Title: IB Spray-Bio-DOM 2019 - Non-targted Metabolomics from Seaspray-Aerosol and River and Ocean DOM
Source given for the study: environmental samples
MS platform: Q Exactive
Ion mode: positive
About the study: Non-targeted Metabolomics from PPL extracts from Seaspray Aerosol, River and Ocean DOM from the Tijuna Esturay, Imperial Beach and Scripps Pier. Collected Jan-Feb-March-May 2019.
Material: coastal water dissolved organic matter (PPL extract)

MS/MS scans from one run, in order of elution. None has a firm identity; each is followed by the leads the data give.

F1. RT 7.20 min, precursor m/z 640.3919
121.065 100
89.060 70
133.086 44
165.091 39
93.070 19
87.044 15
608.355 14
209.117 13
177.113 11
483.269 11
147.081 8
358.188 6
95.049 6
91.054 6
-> Assigned ions: 165.091 C10H13O2+, 121.065 C8H9O+, 89.060 C4H9O2+. [M+NH4]+ of C30H54O13, probably OCCOCCOCCOCCOCCOCCOCCOCCOCCOCCOCCOCCOc1ccccc1. Likely class: Phenol ethers. Confidence 0.74.
Possible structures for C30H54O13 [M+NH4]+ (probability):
OCCOCCOCCOCCOCCOCCOCCOCCOCCOCCOCCOCCOc1ccccc1: 0.74
other: 0.26

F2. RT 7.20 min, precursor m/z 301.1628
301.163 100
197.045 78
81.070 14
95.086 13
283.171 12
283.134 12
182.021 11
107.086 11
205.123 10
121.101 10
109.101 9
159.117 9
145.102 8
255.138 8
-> Best ion formula, uncertain: C13H26NaO6+. Another ion of the same compound would help confirm this.

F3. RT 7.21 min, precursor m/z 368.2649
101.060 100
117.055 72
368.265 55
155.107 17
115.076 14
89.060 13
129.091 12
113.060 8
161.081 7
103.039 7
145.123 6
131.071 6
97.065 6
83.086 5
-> Main product ions: 117.055 C5H9O3+, 101.060 C5H9O2+. Ion C17H38NO7+, likely [M+NH4]+ of C17H34O7; structure open. Confidence 0.78.

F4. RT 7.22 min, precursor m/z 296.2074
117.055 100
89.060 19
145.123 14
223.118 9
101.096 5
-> Peaks explained: 117.055 C5H9O3+, 89.060 C4H9O2+. [M+NH4]+ of C13H26O6; best candidate, uncertain: methyl 2-[2-[2-(2-butoxyethoxy)ethoxy]ethoxy]acetate, CCCCOCCOCCOCCOCC(=O)OC. Confidence 0.66.
Possible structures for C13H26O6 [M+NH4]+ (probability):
methyl 2-[2-[2-(2-butoxyethoxy)ethoxy]ethoxy]acetate, CCCCOCCOCCOCCOCC(=O)OC: 0.66
other: 0.34

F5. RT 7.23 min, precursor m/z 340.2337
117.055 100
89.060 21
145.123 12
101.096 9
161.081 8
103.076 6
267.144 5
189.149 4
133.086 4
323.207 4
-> Assigned ions: 161.081 C7H13O4+, 145.123 C8H17O2+, 117.055 C5H9O3+, 103.076 C5H11O2+, 101.096 C6H13O+, 89.060 C4H9O2+. [M+NH4]+ of C15H30O7, probably CCCCOCCOCCOCCOCCOCC(=O)OC. Confidence 0.73.
Possible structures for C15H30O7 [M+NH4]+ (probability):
CCCCOCCOCCOCCOCCOCC(=O)OC: 0.73
other: 0.27

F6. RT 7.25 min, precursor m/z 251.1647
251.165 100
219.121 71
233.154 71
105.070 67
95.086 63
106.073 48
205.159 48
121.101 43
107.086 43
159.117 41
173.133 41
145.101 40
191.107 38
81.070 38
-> Losses from the precursor: H2O to 233.154, CH2O2 to 205.159. Ion C15H23O3+, likely [M+H]+ of C15H22O3; structure open. Confidence 0.90.

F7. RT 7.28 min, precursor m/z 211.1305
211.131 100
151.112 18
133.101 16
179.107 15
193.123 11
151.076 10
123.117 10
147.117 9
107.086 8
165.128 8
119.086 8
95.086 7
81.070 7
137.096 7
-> Main product ions: 151.112 C10H15O+, 123.117 C9H15+. Best ion formula, uncertain: C10H20NaO3+. Confidence 0.75.

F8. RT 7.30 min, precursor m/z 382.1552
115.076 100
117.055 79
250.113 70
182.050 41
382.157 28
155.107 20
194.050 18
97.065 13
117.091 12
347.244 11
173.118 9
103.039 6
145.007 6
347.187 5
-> Losses from the precursor: C5H8O4 to 250.113. Fragments: 117.055 C5H9O3+, 115.076 C6H11O2+. [M+H]+ of C16H23N5O4S; best candidate, uncertain: CSc1nc(NCC=C(C)C)c2ncn(C3OC(CO)C(O)C3O)c2n1. Confidence 0.52.
Possible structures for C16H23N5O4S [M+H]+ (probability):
CSc1nc(NCC=C(C)C)c2ncn(C3OC(CO)C(O)C3O)c2n1: 0.52
other: 0.48

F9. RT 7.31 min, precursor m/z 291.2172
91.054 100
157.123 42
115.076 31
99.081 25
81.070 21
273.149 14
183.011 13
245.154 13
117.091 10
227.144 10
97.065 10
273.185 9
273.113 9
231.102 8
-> Peaks explained: 157.123 C9H17O2+, 115.076 C6H11O2+, 99.081 C6H11O+, 91.054 C7H7+. Best ion formula, uncertain: C15H31O5+. Confidence 0.59.

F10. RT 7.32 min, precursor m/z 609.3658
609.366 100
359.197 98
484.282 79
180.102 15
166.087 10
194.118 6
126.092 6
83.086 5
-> Fragments: 484.282 C27H38N3O5+, 359.197 C20H27N2O4+, 180.102 C10H14NO2+. Ion C34H49N4O6+, likely [M+H]+ of C34H48N4O6; structure open. Confidence 0.73.
Possible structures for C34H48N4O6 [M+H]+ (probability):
CCC1C(=O)NC(C(C)C2=NC(=Cc3[nH]c(CC4NC(=O)C(C)C4CC)c(C)c3CCC(=O)O)C(CCC(=O)O)=C2C)C1C: 0.16
CCC1=C(C)C(Cc2[nH]c(CC3N=C(CC4NC(=O)C(C)C4CC)C(C)=C3CCC(=O)O)c(CCC(=O)OC)c2C)NC1=O (in silico): 0.04
other: 0.80

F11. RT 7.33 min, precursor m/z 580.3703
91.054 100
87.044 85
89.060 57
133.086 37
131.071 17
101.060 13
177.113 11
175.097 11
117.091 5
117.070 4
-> Main product ions: 177.113 C8H17O4+, 131.071 C6H11O3+, 101.060 C5H9O2+, 91.054 C7H7+, 89.060 C4H9O2+, 87.044 C4H7O2+. [M+NH4]+ of C28H50O11; a weak lead is OCCOCCOCCCOCCOCCOCCOCCOCCOCCOCCOCc1ccccc1 or something close to it. Likely class: Benzene and substituted derivatives. Confidence 0.50.

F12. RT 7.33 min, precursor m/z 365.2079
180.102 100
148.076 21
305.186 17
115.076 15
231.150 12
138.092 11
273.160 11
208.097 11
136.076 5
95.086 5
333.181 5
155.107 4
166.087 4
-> Losses from the precursor: C2H4O2 to 305.186. Main product ions: 305.186 C17H25N2O3+, 231.150 C14H19N2O+, 180.102 C10H14NO2+, 148.076 C9H10NO+, 138.092 C8H12NO+, 115.076 C6H11O2+. Ion C19H29N2O5+, likely [M+H]+ of C19H28N2O5; structure open. Confidence 0.87.

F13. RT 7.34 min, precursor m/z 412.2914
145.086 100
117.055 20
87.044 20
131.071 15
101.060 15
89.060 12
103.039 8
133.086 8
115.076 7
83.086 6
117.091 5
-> Ion C19H42NO8+, likely [M+NH4]+ of C19H38O8; structure open. Confidence 0.81.
Possible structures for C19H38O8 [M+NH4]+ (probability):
CCCCOCCOCCOCCOCCOCCOCCC(=O)OCC: 0.46
CCC(C)COCCOCCOCCOCCOCCOCCC(=O)OC: 0.04
other: 0.50

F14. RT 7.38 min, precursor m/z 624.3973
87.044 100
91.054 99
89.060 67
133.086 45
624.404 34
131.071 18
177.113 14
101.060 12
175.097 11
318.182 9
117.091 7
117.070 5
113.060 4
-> Fragment formulas: 91.054 C7H7+, 87.044 C4H7O2+. Ion C30H58NO12+, likely [M+NH4]+ of C30H54O12; structure open. Likely class: Benzene and substituted derivatives. Confidence 0.89.

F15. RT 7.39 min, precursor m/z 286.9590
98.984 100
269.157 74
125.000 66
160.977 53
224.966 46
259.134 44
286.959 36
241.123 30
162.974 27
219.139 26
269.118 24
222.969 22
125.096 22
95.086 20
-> Unknown.

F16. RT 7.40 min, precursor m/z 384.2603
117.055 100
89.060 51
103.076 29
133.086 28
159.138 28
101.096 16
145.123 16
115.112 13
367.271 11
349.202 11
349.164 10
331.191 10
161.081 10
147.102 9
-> Fragments: 117.055 C5H9O3+, 103.076 C5H11O2+, 89.060 C4H9O2+. Ion C17H38NO8+, likely [M+NH4]+ of C17H34O8; structure open. Confidence 0.90.
Possible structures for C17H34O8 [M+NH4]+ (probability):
CCCCOCCOCCOCCOCCOCCOCC(=O)OC: 0.53
other: 0.47

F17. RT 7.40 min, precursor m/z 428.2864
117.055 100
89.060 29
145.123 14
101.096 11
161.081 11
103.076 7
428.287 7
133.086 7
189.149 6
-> Fragments: 161.081 C7H13O4+, 145.123 C8H17O2+, 117.055 C5H9O3+, 103.076 C5H11O2+, 101.096 C6H13O+, 89.060 C4H9O2+. [M+NH4]+ of C19H38O9; best candidate, uncertain: CCCCOCCOCCOCCOCCOCCOCCOCC(=O)OC. Likely class: Carboxylic acids and derivatives. Confidence 0.52.
Possible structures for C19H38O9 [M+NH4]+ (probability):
CCCCOCCOCCOCCOCCOCCOCCOCC(=O)OC: 0.52
CCCCOCCOCCOCCOCCOCCOCCOCCC(=O)O: 0.10
other: 0.38

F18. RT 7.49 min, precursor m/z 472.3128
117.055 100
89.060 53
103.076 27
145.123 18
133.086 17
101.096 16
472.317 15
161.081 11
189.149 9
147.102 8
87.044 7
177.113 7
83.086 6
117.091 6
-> Assigned ions: 117.055 C5H9O3+, 89.060 C4H9O2+. [M+NH4]+ of C21H42O10; a weak lead is CCCCOCCOCCOCCOCCOCCOCCOCCOCC(=O)OC or something close to it. Likely class: Carboxylic acids and derivatives. Confidence 0.50.
Possible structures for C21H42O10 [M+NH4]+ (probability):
CCCCOCCOCCOCCOCCOCCOCCOCCOCC(=O)OC: 0.35
CCCCOCCOCCOCCOCCOCCOCCOCCOCCC(=O)O: 0.03
other: 0.62

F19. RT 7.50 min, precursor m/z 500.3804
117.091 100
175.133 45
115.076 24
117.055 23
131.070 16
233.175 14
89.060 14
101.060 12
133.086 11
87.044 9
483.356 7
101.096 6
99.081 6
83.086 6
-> Assigned ions: 175.133 C9H19O3+, 117.091 C6H13O2+. [M+NH4]+ of C24H50O9, probably PPG (8), CC(O)COC(C)COC(C)COC(C)COC(C)COC(C)COC(C)COC(C)CO. Likely class: Organooxygen compounds. Confidence 0.72.
Possible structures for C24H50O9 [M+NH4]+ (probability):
PPG (8), CC(O)COC(C)COC(C)COC(C)COC(C)COC(C)COC(C)COC(C)CO: 0.72
OCCCOCCCOCCCOCCCOCCCOCCCOCCCOCCCO: 0.05
CC(O)COC(C)COC(C)COC(C)COCC(C)OCC(C)OCC(C)OCC(C)O: 0.04
other: 0.19

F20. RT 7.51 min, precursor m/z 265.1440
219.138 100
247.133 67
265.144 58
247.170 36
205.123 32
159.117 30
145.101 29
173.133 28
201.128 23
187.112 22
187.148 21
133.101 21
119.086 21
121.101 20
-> Losses from the precursor: H2O to 247.133, CH2O2 to 219.138, C2H4O2 to 205.123, CH2O2 + H2O to 201.128. Fragments: 247.133 C15H19O3+, 219.138 C14H19O2+. [M+H]+ of C15H20O4; a weak lead is CC(C(=O)O)=C1CCC2(C)CCC(=O)C(C)C2C1=O or something close to it. Confidence 0.59.
Possible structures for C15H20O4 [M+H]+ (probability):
CC(C(=O)O)=C1CCC2(C)CCC(=O)C(C)C2C1=O: 0.10
other: 0.90

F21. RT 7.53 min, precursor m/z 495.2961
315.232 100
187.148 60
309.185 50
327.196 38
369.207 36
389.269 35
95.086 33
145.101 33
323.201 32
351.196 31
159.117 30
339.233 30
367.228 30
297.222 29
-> Losses from the precursor: C6H12O6 to 315.232. Best ion formula, uncertain: C27H43O8+. Another ion of the same compound would help confirm this. Confidence 0.85.

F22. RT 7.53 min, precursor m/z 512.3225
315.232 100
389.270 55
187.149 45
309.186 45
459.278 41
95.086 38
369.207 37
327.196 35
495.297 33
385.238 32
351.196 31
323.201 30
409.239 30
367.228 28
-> Losses from the precursor: NH3 to 495.297. Fragments: 495.297 C27H43O8+, 389.270 C24H37O4+, 385.238 C24H33O4+, 315.232 C21H31O2+, 187.149 C14H19+, 95.086 C7H11+. Ion C27H46NO8+, likely [M+NH4]+ of C27H42O8; structure open. Confidence 0.86.

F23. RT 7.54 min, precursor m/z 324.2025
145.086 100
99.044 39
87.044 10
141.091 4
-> Peaks explained: 145.086 C7H13O3+, 99.044 C5H7O2+. Ion C14H30NO7+, likely [M+NH4]+ of C14H26O7; structure open. Confidence 0.86.

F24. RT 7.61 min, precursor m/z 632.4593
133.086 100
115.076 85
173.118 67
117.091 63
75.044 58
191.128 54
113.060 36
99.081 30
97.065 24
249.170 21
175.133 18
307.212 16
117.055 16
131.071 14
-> Main product ions: 173.118 C9H17O3+, 117.091 C6H13O2+, 115.076 C6H11O2+, 75.044 C3H7O2+. [M+NH4]+ of C30H62O12; a weak lead is CC(O)COC(C)COC(C)COC(COCC(C)OCC(C)OC(C)CO)COCC(C)OCC(C)OC(C)CO or something close to it. Confidence 0.51.

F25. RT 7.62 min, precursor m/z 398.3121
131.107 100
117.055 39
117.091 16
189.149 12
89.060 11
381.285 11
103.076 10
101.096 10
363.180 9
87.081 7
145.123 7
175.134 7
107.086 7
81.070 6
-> Losses from the precursor: NH3 to 381.285. Ion C19H44NO7+, likely [M+NH4]+ of C19H40O7; structure open. Confidence 0.85.
Possible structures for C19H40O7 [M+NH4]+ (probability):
CCCCOCCOCCOCCOCCOCCOCCOCCC: 0.24
other: 0.76

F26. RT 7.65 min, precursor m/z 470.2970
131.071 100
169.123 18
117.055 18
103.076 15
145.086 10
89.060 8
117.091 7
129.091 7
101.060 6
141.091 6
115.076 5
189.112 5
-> Best ion formula, uncertain: C21H44NO10+. A better scan would help confirm this. Confidence 0.69.

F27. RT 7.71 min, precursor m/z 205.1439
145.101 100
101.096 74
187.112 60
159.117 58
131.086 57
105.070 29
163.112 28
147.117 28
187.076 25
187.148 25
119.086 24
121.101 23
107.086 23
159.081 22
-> Fragments: 121.101 C9H13+, 119.086 C9H11+, 105.070 C8H9+, 101.096 C6H13O+. Ion C10H21O4+, likely [M+H]+ of C10H20O4; structure open.

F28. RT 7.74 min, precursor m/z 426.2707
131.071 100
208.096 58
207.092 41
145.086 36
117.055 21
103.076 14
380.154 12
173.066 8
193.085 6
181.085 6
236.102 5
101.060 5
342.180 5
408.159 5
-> Ion C19H40NO9+, likely [M+NH4]+ of C19H36O9; structure open. A better scan would help confirm this. Confidence 0.80.

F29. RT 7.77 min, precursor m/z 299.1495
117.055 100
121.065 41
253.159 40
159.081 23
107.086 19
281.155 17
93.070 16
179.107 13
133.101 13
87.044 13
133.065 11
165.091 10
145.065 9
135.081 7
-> Ion C15H23O6+, likely [M+H]+ of C15H22O6; structure open. Confidence 0.82.
